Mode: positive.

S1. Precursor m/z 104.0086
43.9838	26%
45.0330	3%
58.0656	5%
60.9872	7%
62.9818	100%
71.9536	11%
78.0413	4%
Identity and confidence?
Likely inorganic or metal-containing ion. Confidence 0.80. RT 0.5 min.

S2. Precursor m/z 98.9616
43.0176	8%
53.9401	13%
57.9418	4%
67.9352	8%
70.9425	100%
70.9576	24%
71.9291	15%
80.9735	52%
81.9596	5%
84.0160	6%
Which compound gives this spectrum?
Likely inorganic or metal-containing ion. Confidence 0.80. RT 0.5 min.

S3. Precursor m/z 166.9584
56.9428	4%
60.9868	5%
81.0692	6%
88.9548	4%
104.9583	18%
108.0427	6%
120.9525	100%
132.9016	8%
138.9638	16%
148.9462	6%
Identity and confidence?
Likely inorganic or metal-containing ion. Confidence 0.80. RT 0.5 min.

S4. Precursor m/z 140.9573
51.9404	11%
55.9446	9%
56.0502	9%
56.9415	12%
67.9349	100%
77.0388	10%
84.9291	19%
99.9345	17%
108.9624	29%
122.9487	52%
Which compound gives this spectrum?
Likely inorganic or metal-containing ion. Confidence 0.80. RT 0.6 min.

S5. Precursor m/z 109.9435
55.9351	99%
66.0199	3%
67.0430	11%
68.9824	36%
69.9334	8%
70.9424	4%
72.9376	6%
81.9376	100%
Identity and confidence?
Likely inorganic or metal-containing ion. Confidence 0.80. RT 0.6 min.

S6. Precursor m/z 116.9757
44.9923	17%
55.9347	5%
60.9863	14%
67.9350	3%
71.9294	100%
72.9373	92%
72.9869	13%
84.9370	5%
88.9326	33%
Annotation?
Likely inorganic or metal-containing ion. Confidence 0.80. RT 0.8 min.

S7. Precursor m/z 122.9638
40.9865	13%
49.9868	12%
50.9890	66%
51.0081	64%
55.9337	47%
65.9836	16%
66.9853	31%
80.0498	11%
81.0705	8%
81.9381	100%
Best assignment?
No confident match or formula. RT 0.8 min.

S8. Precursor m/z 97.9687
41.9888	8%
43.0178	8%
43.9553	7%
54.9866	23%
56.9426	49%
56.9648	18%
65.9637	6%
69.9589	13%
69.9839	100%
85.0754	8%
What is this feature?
Likely inorganic or metal-containing ion. Confidence 0.80. RT 0.8 min.

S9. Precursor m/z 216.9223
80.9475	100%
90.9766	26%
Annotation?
Reads as salt cluster ion (C2H2O4ClNa4+). Confidence 0.97. RT 0.9 min.

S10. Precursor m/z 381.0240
62.9816	5%
199.9899	54%
204.0235	10%
226.0057	6% <C10H6ClFNO2+>
253.0159	6%
255.0304	20%
323.0210	11% <C12H8ClF4N2O2+ (loss of C2H2O2)>
335.0163	8% <C13H9ClF3NO4+•>
337.0337	27% <C13H10ClF4N2O2+ (loss of CO2)>
381.0247	100% <precursor>
What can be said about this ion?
Best ion formula, uncertain: C14H10ClF4N2O4+. Confidence 0.64. RT 1.0 min.
Possible structures for C14H9ClF4N2O4 [M+H]+ (probability): flufenpyr, Cc1c(C(F)(F)F)cnn(-c2cc(OCC(=O)O)c(Cl)cc2F)c1=O: 0.22; none of these: 0.78

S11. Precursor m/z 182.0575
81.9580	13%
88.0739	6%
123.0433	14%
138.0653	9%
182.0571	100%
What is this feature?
Best ion formula, uncertain: C10H9NNaO+. This ion alone may not settle the call. RT 1.2 min.

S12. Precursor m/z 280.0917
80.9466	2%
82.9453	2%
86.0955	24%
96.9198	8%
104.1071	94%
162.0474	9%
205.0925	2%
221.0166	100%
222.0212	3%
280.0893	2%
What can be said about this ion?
Neutral losses: C3H9N to 221.0166. Small ions: 86.0955 C5H12N+. Commonly read as 86.0955 (leucine or isoleucine immonium), though other structures fit. RT 1.3 min.

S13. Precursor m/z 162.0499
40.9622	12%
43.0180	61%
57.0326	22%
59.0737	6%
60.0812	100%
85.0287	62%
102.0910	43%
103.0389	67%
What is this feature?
Small ions: 57.0326 C3H5O+. RT 1.3 min.

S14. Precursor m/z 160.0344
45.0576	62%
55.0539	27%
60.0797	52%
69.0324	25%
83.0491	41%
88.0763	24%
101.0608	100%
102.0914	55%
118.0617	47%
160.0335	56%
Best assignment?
Not annotated. RT 1.4 min.

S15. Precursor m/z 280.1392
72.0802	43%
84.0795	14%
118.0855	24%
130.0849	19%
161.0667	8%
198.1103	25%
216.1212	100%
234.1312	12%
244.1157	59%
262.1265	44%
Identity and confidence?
Ion formula C11H22NO7+; adduct and structure open. This ion alone may not settle the call. RT 1.7 min.

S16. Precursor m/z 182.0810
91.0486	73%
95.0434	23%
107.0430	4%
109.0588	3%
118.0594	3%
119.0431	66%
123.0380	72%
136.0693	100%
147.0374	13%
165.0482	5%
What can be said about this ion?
Ion formula C9H12NO3+; adduct and structure open. Some main peaks are unassigned, so the spectrum may be mixed. RT 2.0 min.

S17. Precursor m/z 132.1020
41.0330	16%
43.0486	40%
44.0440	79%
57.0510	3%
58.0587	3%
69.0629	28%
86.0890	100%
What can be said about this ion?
Ion formula C6H14NO2+; adduct and structure open. Some main peaks are unassigned, so the spectrum may be mixed. RT 2.1 min.

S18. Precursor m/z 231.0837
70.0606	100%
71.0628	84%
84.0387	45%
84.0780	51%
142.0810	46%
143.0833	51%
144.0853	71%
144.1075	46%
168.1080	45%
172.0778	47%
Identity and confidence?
Unknown. RT 2.4 min.

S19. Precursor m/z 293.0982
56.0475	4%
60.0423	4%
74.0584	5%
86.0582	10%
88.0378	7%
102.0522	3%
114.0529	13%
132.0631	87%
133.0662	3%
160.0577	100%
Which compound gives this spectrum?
Best ion formula, uncertain: C10H17N2O8+. This spectrum alone may not be enough to confirm it. RT 2.5 min.

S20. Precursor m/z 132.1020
41.0376	16% <C3H5+ (loss of C3H9NO2)>
43.0533	56% <C3H7+ (loss of C3H7NO2)>
44.0486	100% <C2H6N+ (loss of C4H8O2)>
69.0683	21%
86.0947	99%
Identity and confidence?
Tentatively Isoleucine, CCC(C)C(N)C(=O)O or a related isomer (C6H13NO2, [M+H]+). Class: Carboxylic acids and derivatives. Confidence 0.66. RT 2.5 min.
Possible structures for C6H13NO2 [M+H]+ (probability): Isoleucine, CCC(C)C(N)C(=O)O: 0.66; Leucine, CC(C)CC(N)C(=O)O: 0.16; none of these: 0.18

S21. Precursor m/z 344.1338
136.0751	33% <C8H10NO+>
144.0649	18% <C6H10NO3+>
148.0748	18% <C9H10NO+>
165.0533	47% <C9H9O3+>
182.0799	47% <C9H12NO3+>
194.0790	19%
262.1069	18% <C14H16NO4+ (loss of CH6O4)>
280.1164	86% <C14H18NO5+ (loss of CH2O2 + H2O)>
308.1117	100% <C15H18NO6+ (loss of 2 H2O)>
326.1217	87% <C15H20NO7+ (loss of H2O)>
Identity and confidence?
Likely N-Fructosyl tyrosine, O=C(O)C(Cc1ccc(O)cc1)NCC1(O)OC(CO)C(O)C1O or a close isomer (C15H21NO8, [M+H]+). Confidence 0.81. RT 2.6 min.
Possible structures for C15H21NO8 [M+H]+ (probability): N-(1-deoxy-fructopyranos-1-yl)-tyrosine betaine, O=C(O)C(Cc1ccc(O)cc1)NCC1(O)OCC(O)C(O)C1O: 0.18; N-Fructosyl tyrosine, O=C(O)C(Cc1ccc(O)cc1)NCC1(O)OC(CO)C(O)C1O: 0.17; O=C(O)C(Cc1ccc(O)cc1)NCC(=O)C(O)C(O)C(O)CO: 0.03; none of these: 0.62

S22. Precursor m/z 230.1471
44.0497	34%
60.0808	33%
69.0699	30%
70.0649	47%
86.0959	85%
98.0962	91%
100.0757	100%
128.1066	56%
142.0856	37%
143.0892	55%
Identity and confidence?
Small ions: 86.0959 C5H12N+, 60.0808 C3H10N+, 44.0497 C2H6N+. Commonly read as 86.0959 (leucine or isoleucine immonium), though other structures fit. RT 2.9 min.

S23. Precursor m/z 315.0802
143.0306	5%
154.0818	3%
182.0410	13% <C6H9NNaO4+>
196.0939	10% <C8H15NNaO3+>
201.0614	2% <C5H13O8+>
202.0666	4%
236.1251	3%
257.0741	9% <C8H14N2NaO6+ (loss of C2H2O2)>
280.1140	2%
315.0788	100% <precursor>
Best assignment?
Tentatively EDTA, O=C(O)CN(CCN(CC(=O)O)CC(=O)O)CC(=O)O (C10H16N2O8, [M+Na]+). Class: Carboxylic acids and derivatives. Confidence 0.65. RT 2.9 min.
Possible structures for C10H16N2O8 [M+Na]+ (probability): EDTA, O=C(O)CN(CCN(CC(=O)O)CC(=O)O)CC(=O)O: 0.65; C=C(OO)N(CCN(CC(=O)O)CC(=O)O)C(=C)OO: 0.04; C=COON(CCN(CC(=O)O)CC(=O)O)OOC=C: 0.04; CC(=O)ON(CCN(CC(=O)O)CC(=O)O)CC(=O)O: 0.04; none of these: 0.23

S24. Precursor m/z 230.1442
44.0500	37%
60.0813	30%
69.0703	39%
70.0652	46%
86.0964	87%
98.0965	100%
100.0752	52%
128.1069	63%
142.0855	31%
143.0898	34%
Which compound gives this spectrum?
Small ions: 69.0703 C5H9+, 60.0813 C3H10N+, 44.0500 C2H6N+. RT 3.0 min.

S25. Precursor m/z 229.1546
58.0654	6% <C3H8N+>
59.0735	4%
60.0815	14% <C3H10N+>
70.0652	46% <C4H8N+>
96.0813	2% <C6H10N+>
114.0551	3% <C5H8NO2+>
124.0761	7% <C7H10NO+>
142.0859	55% <C7H12NO2+ (loss of C4H9NO)>
170.0795	2%
229.1541	100% <precursor>
What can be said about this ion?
Tentatively Tmap, CC(C(=O)N1CCCC1C(=O)[O-])[N+](C)(C)C or a related isomer (C11H21N2O3, [M]+). Confidence 0.51. RT 3.0 min.
Possible structures for C11H20N2O3 [M]+ (probability): Tmap, CC(C(=O)N1CCCC1C(=O)[O-])[N+](C)(C)C: 0.41; none of these: 0.59

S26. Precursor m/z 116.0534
42.0343	13% <C2H4N+ (loss of C3H6S)>
55.0544	23% <C4H7+ (loss of CH3NS)>
58.0653	52% <C3H8N+ (loss of C2H2S)>
58.9953	100% <C2H3S+ (loss of C3H7N)>
65.0386	26% <C5H5+ (loss of H5NS)>
68.0497	47% <C4H6N+ (loss of CH4S)>
70.0653	16% <C4H8N+ (loss of CH2S)>
82.0654	25% <C5H8N+ (loss of H2S)>
83.0732	15%
99.0262	42% <C5H7S+ (loss of NH3)>
Annotation?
Ion C5H10NS+, likely [M+H]+ of C5H9NS; structure open. Confidence 0.82. RT 3.1 min.

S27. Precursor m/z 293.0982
86.0601	11% <C4H8NO+>
86.0961	29% <C5H12N+>
88.0390	24% <C3H6NO2+>
132.0650	100% <C5H10NO3+>
132.1007	20% <C6H14NO2+>
160.0597	87% <C6H10NO4+ from *CCN(CC(=O)O)CC(=O)O>
212.1269	12%
230.1373	70%
258.1324	46%
276.1435	27%
What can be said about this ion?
[M+H]+ of C10H16N2O8, probably EDTA, O=C(O)CN(CCN(CC(=O)O)CC(=O)O)CC(=O)O. Confidence 0.84. RT 3.2 min.
Possible structures for C10H16N2O8 [M+H]+ (probability): EDTA, O=C(O)CN(CCN(CC(=O)O)CC(=O)O)CC(=O)O: 0.84; none of these: 0.16

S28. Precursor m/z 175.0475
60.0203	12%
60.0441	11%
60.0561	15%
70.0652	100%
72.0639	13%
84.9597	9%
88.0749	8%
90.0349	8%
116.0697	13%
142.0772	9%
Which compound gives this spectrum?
Small ions: 60.0441 C2H6NO+. RT 3.4 min.

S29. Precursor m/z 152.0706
43.0185	14% <C2H3O+>
65.0384	15% <C5H5+ (loss of C3H5NO2)>
80.0501	3%
82.0648	6% <C5H8N+ (loss of C3H2O2)>
92.0493	16% <C6H6N+ (loss of C2H4O2)>
93.0332	27% <C6H5O+ (loss of C2H5NO)>
110.0336	2%
110.0598	100% <C6H8NO+ (loss of C2H2O)>
152.0698	9% <precursor>
Which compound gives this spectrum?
Likely Acetaminophen, CC(=O)Nc1ccc(O)cc1 or a close isomer (C8H9NO2, [M+H]+). Confidence 0.75. RT 3.5 min.
Possible structures for C8H9NO2 [M+H]+ (probability): Acetaminophen, CC(=O)Nc1ccc(O)cc1: 0.46; none of these: 0.54

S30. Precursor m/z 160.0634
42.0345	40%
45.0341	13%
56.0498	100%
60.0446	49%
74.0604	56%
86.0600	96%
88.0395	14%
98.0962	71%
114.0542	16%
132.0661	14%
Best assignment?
Small ions: 56.0498 C3H6N+, 42.0345 C2H4N+. RT 3.5 min.

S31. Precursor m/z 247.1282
72.0815	100% <C4H10N+>
84.0442	65% <C4H6NO+>
114.1272	10% <C7H16N+>
116.0707	9% <C5H10NO2+>
118.0869	23% <C5H12NO2+>
130.0498	12% <C5H8NO3+>
130.0650	10% <C9H8N+>
132.0658	14% <C5H10NO3+>
158.1532	8%
184.0957	23% <C9H14NO3+ (loss of CH5NO2)>
Annotation?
Tentatively gamma-glutamylvaline, CC(C)C(NC(=O)CCC(N)C(=O)O)C(=O)O or a related isomer (C10H18N2O5, [M+H]+). Class: Carboxylic acids and derivatives. Confidence 0.52. RT 3.8 min.
Possible structures for C10H18N2O5 [M+H]+ (probability): gamma-glutamylvaline, CC(C)C(NC(=O)CCC(N)C(=O)O)C(=O)O: 0.47; 2-amino-5-[[(1S)-1-carboxybutyl]amino]-5-oxopentanoic acid, CCCC(NC(=O)CCC(N)C(=O)O)C(=O)O: 0.04; none of these: 0.49

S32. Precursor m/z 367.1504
144.0803	27% <C10H10N+>
156.0797	22% <C11H10N+>
188.0703	30% <C11H10NO2+>
202.0853	30% <C12H12NO2+>
229.0962	41% <C13H13N2O2+>
230.0803	100% <C13H12NO3+>
247.1068	38% <C13H15N2O3+>
258.1114	24% <C15H16NO3+>
332.1119	33% <C17H18NO6+ (loss of H2O + NH3)>
350.1226	19% <C17H20NO7+ (loss of NH3)>
Best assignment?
Likely 1-beta-D-Glucopyranosyl-L-tryptophan, NC(Cc1cn(C2OC(CO)C(O)C(O)C2O)c2ccccc12)C(=O)O or a close isomer (C17H22N2O7, [M+H]+). Confidence 0.75. RT 3.8 min.
Possible structures for C17H22N2O7 [M+H]+ (probability): Tryptophan 2-C-mannoside, NC(Cc1c(C2OC(CO)C(O)C(O)C2O)[nH]c2ccccc12)C(=O)O: 0.30; O=C(O)C1Cc2c([nH]c3ccccc23)C(C(O)C(O)C(O)C(O)CO)N1: 0.12; 1-beta-D-Glucopyranosyl-L-tryptophan, NC(Cc1cn(C2OC(CO)C(O)C(O)C2O)c2ccccc12)C(=O)O: 0.10; none of these: 0.48

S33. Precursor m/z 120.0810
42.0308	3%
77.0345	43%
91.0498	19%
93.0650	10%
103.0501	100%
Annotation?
Best ion formula, uncertain: C8H10N+. This spectrum alone may not be enough to confirm it. Some main peaks are unassigned, so the spectrum may be mixed. RT 3.8 min.

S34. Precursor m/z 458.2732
70.0535	21%
115.0725	5%
185.0790	6%
209.0877	7% <C5H13N4O5+>
215.1235	83% <C7H15N6O2+>
216.1262	5%
227.0982	100% <C5H15N4O6+>
228.1018	6%
244.1249	79% <C5H18N5O6+>
359.1890	35% <C13H25N7O5+•>
Best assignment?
Ion C19H36N7O6+, likely [M+H]+ of C19H35N7O6; structure open. This scan alone may not settle the call. Confidence 0.91. RT 4.1 min.
Possible structures for C19H35N7O6 [M+H]+ (probability): CC(C)C(NC(=O)C1CCCN1C(=O)C(CCCNC(=N)N)NC(=O)C(N)CO)C(=O)O (in silico): 0.18; none of these: 0.82

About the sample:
Organism: Homo sapiens
Instrument: 6545 Q-TOF LC/MS
Data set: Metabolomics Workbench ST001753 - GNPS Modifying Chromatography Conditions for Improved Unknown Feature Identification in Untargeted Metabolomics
